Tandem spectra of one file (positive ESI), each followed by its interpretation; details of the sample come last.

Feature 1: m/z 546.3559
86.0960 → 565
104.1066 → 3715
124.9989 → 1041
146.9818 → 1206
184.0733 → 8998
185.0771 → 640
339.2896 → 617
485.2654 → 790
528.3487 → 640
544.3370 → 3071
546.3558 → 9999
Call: Likely the lipid LPC 20:3 (C28H52NO7P, [M+H]+). Retention time: 443 s.
Peak formulas, by exact mass: 546.3558 C28H53NO7P+ precursor | 339.2896 C21H39O3+ | 184.0733 C5H15NO4P+ | 124.9989 C2H6O4P+ | 104.1066 C5H14NO+ | 86.0960 C5H12N+

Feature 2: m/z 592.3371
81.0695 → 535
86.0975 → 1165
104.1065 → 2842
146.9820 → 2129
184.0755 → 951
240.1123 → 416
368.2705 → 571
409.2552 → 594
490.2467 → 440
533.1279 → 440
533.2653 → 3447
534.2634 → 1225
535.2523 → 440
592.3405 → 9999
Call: By mass alone: 104.1065 C5H14NO+, 81.0695 C6H9+. Commonly read as 104.1065 (choline), though other structures fit. Retention time: 437 s.

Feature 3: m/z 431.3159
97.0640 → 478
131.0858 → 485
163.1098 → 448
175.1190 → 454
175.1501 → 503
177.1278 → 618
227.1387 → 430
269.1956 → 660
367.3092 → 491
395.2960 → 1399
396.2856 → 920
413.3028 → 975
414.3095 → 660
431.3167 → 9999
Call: Tentative composition C27H43O4+. Retention time: 434 s.

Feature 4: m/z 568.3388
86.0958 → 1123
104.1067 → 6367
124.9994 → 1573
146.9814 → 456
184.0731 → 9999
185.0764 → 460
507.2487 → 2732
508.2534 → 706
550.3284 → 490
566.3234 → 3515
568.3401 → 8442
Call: Likely the lipid LPC 22:6 (C30H50NO7P, [M+H]+). Retention time: 422 s.
Peak formulas, by exact mass: 568.3401 C30H51NO7P+ precursor | 550.3284 C30H49NO6P+ | 184.0731 C5H15NO4P+ | 124.9994 C2H6O4P+ | 104.1067 C5H14NO+ | 86.0958 C5H12N+

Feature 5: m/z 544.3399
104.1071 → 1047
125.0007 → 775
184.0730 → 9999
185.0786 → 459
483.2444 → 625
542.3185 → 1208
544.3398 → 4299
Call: C28H51NO7P+; most likely C28H50NO7P as [M+H]+. No structure assigned. This scan alone may not settle the call. Retention time: 418 s.
Peak formulas, by exact mass: 544.3398 C28H51NO7P+ precursor | 184.0730 C5H15NO4P+ | 104.1071 C5H14NO+

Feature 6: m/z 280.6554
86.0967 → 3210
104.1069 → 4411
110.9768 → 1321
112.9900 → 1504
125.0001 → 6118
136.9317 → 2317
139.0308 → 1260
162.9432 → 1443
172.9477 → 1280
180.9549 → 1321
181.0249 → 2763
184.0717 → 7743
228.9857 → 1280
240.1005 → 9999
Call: Reads as inorganic or metal-containing ion. This scan alone may not settle the call. Retention time: 443 s.

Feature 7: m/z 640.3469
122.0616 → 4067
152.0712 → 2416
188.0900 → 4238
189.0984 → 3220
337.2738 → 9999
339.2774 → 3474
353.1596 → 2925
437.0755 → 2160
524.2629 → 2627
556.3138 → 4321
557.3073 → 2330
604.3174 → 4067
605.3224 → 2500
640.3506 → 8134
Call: Unassigned. Retention time: 405 s.

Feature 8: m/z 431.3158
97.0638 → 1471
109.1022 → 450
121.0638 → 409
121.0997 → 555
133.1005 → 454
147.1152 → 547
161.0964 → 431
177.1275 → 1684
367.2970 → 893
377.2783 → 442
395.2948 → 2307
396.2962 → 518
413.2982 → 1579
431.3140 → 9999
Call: Composition C27H43O4+; not identified further. This scan alone may not settle the call. Retention time: 432 s.

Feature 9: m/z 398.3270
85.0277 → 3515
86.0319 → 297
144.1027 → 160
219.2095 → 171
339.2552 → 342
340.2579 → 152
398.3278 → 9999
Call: Composition C23H44NO4+; not identified further. This scan alone may not settle the call. Retention time: 425 s.
Peak formulas, by exact mass: 398.3278 C23H44NO4+ precursor | 219.2095 C16H27+ | 85.0277 C4H5O2+

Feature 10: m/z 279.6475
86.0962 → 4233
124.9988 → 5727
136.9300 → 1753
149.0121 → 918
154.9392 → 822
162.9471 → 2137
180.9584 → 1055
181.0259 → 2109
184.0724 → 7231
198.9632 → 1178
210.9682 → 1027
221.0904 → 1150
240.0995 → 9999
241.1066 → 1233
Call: No annotation. Retention time: 414 s.

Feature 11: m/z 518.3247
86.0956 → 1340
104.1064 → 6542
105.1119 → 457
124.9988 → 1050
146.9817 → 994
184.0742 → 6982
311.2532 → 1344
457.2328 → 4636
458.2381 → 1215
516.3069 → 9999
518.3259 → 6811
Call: C26H49NO7P+; most likely C26H48NO7P as [M+H]+. No structure assigned. Retention time: 401 s.

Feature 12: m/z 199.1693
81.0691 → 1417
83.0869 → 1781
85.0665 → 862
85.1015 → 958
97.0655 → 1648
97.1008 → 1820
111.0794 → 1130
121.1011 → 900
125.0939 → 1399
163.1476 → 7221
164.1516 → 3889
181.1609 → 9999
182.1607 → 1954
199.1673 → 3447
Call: Composition C12H23O2+; not identified further. This scan alone may not settle the call. Retention time: 431 s.

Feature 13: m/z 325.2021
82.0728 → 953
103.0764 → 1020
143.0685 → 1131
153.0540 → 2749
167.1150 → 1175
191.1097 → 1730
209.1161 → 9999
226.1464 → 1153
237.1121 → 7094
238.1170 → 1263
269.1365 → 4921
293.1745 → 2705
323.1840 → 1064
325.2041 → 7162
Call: Precursor loses CH4O to 293.1745. Retention time: 410 s.

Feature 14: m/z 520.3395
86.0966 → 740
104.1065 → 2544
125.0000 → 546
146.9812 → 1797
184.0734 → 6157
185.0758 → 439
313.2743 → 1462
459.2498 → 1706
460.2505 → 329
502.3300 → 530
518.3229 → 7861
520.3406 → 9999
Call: Composition C26H51NO7P+; not identified further. Retention time: 430 s.

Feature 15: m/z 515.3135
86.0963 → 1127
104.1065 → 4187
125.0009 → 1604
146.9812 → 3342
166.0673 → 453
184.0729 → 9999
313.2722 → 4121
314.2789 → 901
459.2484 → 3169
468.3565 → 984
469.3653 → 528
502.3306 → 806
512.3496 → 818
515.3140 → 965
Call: By mass alone: 104.1065 C5H14NO+, 86.0963 C5H12N+. Commonly read as 104.1065 (choline), though other structures fit. Retention time: 431 s.

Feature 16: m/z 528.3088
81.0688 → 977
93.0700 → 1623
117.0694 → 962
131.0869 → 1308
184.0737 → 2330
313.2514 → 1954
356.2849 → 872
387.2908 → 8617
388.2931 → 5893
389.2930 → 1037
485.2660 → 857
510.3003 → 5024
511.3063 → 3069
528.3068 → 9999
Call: Tentative composition C27H47NO7P+. Retention time: 434 s.

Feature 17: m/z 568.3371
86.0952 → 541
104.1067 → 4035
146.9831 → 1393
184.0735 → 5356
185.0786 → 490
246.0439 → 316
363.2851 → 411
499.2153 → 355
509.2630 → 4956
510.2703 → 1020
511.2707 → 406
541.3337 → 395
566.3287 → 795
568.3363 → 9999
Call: Tentative composition C28H52NNaO7P+. Likely class: Glycerophospholipids. Retention time: 443 s.
Peak formulas, by exact mass: 568.3363 C28H52NNaO7P+ precursor | 510.2703 C25H44NaO7P+• | 509.2630 C25H43NaO7P+ | 363.2851 C21H40NaO3+ | 146.9831 C4H4O4P+ | 104.1067 C5H14NO+

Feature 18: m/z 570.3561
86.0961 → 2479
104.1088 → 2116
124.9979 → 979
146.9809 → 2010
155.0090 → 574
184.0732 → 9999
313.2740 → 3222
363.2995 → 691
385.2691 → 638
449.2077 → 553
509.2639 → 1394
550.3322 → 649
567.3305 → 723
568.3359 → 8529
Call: C30H53NO7P+; most likely C30H52NO7P as [M+H]+. No structure assigned. Retention time: 432 s.
Peak formulas, by exact mass: 385.2691 C18H42O6P+ | 313.2740 C19H37O3+ | 184.0732 C5H15NO4P+ | 86.0961 C5H12N+

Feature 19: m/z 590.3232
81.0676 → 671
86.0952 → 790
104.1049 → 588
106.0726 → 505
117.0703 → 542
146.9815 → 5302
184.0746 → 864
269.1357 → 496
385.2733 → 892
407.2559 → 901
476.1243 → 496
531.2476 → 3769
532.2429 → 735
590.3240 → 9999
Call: A weak lead: LPC 22:6, C30H50NO7P, [M+Na]+. This scan alone may not settle the call. Retention time: 416 s.
Peak formulas, by exact mass: 590.3240 C30H50NNaO7P+ precursor | 532.2429 C26H40NNaO7P+ | 531.2476 C27H41NaO7P+ | 385.2733 C25H37O3+ | 184.0746 C12H10NO+ | 146.9815 C2H5NaO4P+ | 117.0703 C9H9+

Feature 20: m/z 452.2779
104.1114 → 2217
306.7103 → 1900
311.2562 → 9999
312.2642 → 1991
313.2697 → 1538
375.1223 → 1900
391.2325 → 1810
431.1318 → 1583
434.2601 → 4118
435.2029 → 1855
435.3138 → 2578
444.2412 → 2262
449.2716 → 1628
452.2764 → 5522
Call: Tentative composition C21H43NO7P+. Some main peaks are unassigned, so the spectrum may be mixed. Retention time: 400 s.

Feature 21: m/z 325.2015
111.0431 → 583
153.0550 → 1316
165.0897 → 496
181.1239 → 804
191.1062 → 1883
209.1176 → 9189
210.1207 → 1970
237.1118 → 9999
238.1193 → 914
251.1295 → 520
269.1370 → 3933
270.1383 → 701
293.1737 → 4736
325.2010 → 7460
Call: C18H29O5+; most likely C18H28O5 as [M+H]+. No structure assigned. Retention time: 408 s.
Peak formulas, by exact mass: 325.2010 C18H29O5+ precursor | 293.1737 C17H25O4+ | 269.1370 C14H21O5+ | 237.1118 C13H17O4+ | 209.1176 C12H17O3+ | 191.1062 C12H15O2+ | 165.0897 C10H13O2+ | 153.0550 C8H9O3+ | 111.0431 C6H7O2+

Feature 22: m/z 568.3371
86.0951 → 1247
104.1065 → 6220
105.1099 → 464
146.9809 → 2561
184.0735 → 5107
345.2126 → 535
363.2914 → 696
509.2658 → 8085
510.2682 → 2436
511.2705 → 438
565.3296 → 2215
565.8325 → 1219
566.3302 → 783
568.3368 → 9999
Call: Tentative composition C28H52NNaO7P+. This scan alone may not settle the call. Retention time: 441 s.

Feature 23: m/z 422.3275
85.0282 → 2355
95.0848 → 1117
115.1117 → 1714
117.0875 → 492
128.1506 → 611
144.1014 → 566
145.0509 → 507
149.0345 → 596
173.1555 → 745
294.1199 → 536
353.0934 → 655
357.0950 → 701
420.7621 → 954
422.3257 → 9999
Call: Tentative composition C25H44NO4+. This scan alone may not settle the call. Retention time: 416 s.

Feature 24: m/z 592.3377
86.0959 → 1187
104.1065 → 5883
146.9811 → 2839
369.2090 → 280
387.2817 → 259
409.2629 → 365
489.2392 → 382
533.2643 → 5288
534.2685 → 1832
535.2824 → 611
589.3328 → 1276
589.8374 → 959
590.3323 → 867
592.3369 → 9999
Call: Likely the lipid LPC 22:5 (C30H52NO7P, [M+Na]+). Retention time: 436 s.
Peak formulas, by exact mass: 592.3369 C30H52NNaO7P+ precursor | 533.2643 C27H43NaO7P+ | 146.9811 C2H5NaO4P+ | 104.1065 C5H14NO+ | 86.0959 C5H12N+

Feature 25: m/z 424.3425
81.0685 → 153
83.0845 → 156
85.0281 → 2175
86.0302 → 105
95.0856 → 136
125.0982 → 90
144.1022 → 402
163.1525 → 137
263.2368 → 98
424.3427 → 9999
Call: Composition C25H46NO4+; not identified further. This scan alone may not settle the call. Retention time: 443 s.
Peak formulas, by exact mass: 424.3427 C25H46NO4+ precursor | 263.2368 C18H31O+ | 144.1022 C7H14NO2+ | 95.0856 C7H11+ | 85.0281 C4H5O2+ | 83.0845 C6H11+

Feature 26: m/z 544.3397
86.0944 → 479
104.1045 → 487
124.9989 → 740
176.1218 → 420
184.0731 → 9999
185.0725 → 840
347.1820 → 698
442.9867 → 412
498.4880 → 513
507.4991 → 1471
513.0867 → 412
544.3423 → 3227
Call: A weak lead: LPC 20:4, C28H50NO7P, [M+H]+. Retention time: 407 s.
Peak formulas, by exact mass: 184.0731 C5H15NO4P+ | 124.9989 C2H6O4P+

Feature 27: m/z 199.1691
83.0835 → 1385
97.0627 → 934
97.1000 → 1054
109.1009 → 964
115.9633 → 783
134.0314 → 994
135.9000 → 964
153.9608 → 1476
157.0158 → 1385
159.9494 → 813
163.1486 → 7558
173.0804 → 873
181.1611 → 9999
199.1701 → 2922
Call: C12H23O2+; most likely C12H22O2 as [M+H]+. No structure assigned. Retention time: 434 s.

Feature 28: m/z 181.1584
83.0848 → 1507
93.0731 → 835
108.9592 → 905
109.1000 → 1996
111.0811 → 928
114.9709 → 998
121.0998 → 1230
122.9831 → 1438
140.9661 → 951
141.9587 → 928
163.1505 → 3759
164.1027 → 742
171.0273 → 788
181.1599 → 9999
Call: By mass alone: 83.0848 C6H11+. Retention time: 431 s.

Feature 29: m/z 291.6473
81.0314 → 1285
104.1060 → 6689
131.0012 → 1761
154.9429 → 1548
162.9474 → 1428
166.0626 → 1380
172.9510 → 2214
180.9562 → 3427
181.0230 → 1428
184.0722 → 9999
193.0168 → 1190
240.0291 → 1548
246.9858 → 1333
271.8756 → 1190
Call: No confident match or formula. Retention time: 425 s.

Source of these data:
Source: Homo sapiens
Mass spectrometer: maXis 4G
Preparation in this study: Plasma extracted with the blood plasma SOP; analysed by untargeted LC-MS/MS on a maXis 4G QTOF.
Clinical group: liver cirrhosis
Material: blood plasma
Title: Nobel twin study blood plasma
Accession: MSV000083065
